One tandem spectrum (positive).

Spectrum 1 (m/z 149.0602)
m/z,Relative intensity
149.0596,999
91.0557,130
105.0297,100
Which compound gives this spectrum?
Ion C9H9O2+, likely [M+H]+ of C9H8O2; structure open. RT 456 s.
Annotated peaks: m/z 91.0557 C7H7+ (C2H2O2 lost) | m/z 149.0596 C9H9O2+ (precursor)

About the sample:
Source: Homo sapiens
Mass spectrometer: maXis
Run details: treatment: decomposition of donor body outdoors; extract: 80% methanol; method: reverse phase C18, positive ESI, maXis II; material: skin swab; clinical group: deceased
Dataset: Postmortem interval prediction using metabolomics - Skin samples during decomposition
